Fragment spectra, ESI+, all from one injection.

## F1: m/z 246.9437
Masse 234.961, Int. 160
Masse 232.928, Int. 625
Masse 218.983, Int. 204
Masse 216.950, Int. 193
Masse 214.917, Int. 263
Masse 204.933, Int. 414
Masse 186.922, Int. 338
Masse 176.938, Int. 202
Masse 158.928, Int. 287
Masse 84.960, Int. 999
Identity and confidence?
Reads as inorganic or metal-containing ion. (p = 0.80). Elutes at 280 s.

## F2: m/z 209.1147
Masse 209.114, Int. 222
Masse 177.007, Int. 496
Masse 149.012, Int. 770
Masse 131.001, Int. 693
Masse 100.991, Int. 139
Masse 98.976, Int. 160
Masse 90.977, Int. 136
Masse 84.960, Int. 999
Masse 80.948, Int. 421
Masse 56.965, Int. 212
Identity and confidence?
Best ion formula, uncertain: C10H18NaO3+. This spectrum alone may not be enough to confirm it. Much of the strong signal is not assigned to this ion. Elutes at 280 s.

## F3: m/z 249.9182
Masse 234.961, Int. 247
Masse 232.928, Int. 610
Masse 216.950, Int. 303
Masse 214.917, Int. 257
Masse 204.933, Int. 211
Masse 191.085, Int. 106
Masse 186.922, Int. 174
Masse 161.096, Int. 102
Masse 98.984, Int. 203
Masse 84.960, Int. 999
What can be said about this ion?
Reads as inorganic or metal-containing ion. (p = 0.80). Elutes at 281 s.

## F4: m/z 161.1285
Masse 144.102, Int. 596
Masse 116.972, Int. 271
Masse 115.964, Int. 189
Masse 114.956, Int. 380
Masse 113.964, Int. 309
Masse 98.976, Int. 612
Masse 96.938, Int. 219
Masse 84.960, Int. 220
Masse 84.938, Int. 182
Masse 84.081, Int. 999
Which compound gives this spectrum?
Ion formula C7H17N2O2+; adduct and structure open. Much of the strong signal is not assigned to this ion. Elutes at 281 s.

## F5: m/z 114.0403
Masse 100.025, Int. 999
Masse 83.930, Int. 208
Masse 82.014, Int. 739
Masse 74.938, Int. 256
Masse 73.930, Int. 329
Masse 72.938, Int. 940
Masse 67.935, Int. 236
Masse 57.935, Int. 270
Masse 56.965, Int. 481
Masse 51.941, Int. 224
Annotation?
Reads as magnesium adduct ion (MgC3H8NO2+). (p = 0.73). Elutes at 282 s.

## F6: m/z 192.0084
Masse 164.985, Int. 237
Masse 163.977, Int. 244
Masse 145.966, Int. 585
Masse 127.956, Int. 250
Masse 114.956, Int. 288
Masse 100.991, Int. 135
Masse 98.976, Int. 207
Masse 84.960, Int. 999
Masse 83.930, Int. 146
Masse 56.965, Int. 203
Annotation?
Reads as inorganic or metal-containing ion. (p = 0.80). Elutes at 282 s.

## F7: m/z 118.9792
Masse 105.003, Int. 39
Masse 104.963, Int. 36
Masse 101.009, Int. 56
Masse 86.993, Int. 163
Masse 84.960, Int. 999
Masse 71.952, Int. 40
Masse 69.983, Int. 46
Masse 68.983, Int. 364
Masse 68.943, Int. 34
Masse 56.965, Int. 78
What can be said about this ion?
Reads as inorganic or metal-containing ion. (p = 0.80). Elutes at 282 s.

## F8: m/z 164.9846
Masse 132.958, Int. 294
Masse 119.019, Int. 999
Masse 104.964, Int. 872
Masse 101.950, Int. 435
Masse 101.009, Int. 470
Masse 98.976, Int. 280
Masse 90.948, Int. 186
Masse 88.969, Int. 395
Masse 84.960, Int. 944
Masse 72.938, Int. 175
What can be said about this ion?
Reads as inorganic or metal-containing ion. This scan alone may not settle the call. (p = 0.78). Elutes at 283 s.

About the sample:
Source: Nelumbo nucifera
MS platform: Q Exactive
Study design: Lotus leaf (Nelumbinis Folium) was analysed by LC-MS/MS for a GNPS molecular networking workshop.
This injection: method: Q Exactive; material: leaf
Study: Workshop molecular network
Keywords: Lotus leaf (Nelumbinis Folium), GNPS
